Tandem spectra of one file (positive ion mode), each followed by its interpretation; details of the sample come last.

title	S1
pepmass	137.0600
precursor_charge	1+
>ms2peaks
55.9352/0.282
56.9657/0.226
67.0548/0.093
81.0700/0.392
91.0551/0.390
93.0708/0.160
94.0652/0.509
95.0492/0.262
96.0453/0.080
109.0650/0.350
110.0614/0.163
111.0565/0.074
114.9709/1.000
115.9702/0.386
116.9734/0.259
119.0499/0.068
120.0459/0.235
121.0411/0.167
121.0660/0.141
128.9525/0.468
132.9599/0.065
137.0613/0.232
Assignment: Best ion formula, uncertain: C8H9O2+. May be an in-source fragment. Elutes at 1.0 min.

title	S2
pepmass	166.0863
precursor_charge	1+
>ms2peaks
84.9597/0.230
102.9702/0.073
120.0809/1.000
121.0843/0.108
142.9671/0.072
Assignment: [M+H]+ of C9H11NO2, probably Phenylalanine, NC(Cc1ccccc1)C(=O)O. Class: Carboxylic acids and derivatives. (p = 0.88). Elutes at 1.0 min.
Peak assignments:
- 120.0809: C8H10N+ phenylalanine immonium
Chance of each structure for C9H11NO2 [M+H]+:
- Phenylalanine, NC(Cc1ccccc1)C(=O)O: 0.88
- other: 0.12

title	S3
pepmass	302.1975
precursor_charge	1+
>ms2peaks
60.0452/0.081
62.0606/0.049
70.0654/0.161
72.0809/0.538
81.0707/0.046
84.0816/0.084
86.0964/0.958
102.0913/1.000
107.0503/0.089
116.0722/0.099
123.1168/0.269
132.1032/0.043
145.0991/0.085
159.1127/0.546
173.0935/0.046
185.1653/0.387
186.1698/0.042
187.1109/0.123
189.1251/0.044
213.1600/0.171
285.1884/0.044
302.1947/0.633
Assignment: Best ion formula, uncertain: C15H28NO5+. (p = 0.71). Elutes at 0.9 min.
Peak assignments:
- 60.0452: C2H6NO+
- 62.0606: C2H8NO+
- 70.0654: C4H8N+
- 72.0809: C4H10N+
- 81.0707: C6H9+
- 84.0816: C5H10N+
- 86.0964: C5H12N+
- 102.0913: C5H12NO+
- 123.1168: C9H15+
- 187.1109: C13H15O+
- 302.1947: precursor

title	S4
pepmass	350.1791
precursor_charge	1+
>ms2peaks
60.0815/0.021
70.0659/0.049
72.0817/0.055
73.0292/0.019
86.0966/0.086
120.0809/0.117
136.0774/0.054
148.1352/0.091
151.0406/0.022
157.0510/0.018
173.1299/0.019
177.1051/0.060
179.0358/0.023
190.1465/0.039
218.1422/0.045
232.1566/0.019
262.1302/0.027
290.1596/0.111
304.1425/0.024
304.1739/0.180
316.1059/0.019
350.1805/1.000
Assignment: Best ion formula, uncertain: C15H28NO8+. A better scan would help confirm this. (p = 0.67). Elutes at 1.0 min.
Peak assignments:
- 60.0815: C3H10N+
- 70.0659: C4H8N+
- 72.0817: C4H10N+
- 73.0292: C3H5O2+
- 86.0966: C5H12N+
- 120.0809: C8H10N+
- 262.1302: C11H20NO6+
- 290.1596: C13H24NO6+
- 304.1739: C14H26NO6+
- 350.1805: precursor

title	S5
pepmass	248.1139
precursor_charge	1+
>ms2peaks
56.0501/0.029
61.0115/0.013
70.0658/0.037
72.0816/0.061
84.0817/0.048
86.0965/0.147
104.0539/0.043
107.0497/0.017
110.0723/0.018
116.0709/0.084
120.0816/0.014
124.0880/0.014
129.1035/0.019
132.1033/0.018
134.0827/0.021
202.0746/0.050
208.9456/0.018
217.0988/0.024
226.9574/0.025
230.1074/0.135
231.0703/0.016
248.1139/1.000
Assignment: Likely formula C11H13N5O2 ([M+H]+, ion C11H14N5O2+). Elutes at 0.9 min.

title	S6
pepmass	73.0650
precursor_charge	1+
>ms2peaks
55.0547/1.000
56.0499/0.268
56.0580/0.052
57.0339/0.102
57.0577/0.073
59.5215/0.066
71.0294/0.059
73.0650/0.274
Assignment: Likely formula C4H8O ([M+H]+, ion C4H9O+). Class: Organooxygen compounds. (p = 0.99). Elutes at 1.0 min.
Peak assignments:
- 55.0547: C4H7+
- 57.0339: C3H5O+
- 73.0650: precursor
Chance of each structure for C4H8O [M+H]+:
- 2-methylpropanal, CC(C)C=O: 0.39
- Butanone, CCC(C)=O: 0.11
- other: 0.50

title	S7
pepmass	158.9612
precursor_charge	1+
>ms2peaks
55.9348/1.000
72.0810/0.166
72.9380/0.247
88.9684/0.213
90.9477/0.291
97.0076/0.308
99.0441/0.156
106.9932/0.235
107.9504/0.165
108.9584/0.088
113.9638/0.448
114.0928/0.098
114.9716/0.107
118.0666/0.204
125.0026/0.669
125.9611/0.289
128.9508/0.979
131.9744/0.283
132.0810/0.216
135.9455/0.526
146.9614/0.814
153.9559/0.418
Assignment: Likely inorganic or metal-containing ion. (p = 0.80). Elutes at 1.0 min.

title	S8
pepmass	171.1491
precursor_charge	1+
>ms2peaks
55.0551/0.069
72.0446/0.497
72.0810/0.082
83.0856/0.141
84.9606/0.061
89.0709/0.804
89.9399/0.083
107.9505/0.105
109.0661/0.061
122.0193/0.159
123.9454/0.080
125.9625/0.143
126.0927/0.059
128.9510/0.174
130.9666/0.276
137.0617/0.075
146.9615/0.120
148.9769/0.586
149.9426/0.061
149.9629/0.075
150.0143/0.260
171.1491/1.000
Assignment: Tentatively 3-Cyclohexyl-1,1-dimethylurea, CN(C)C(=O)NC1CCCCC1 or a related isomer (C9H18N2O, [M+H]+). Elutes at 0.9 min.

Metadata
Organism: Mus musculus
MS platform: Q-Exactive
Preparation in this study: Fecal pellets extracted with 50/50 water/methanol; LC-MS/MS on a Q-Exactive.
This injection: latitude and longitude as deposited: 32.84 N, 117.26 W; medium: high-fat diet; setting: On counter; material: feces; genotype: LDLR knockout; extract: 50/50 water/methanol; treatment: room air control; time: collection 7; cage: 12; dose: 4 weeks
Study: Mouse Fecal Metabolites
MassIVE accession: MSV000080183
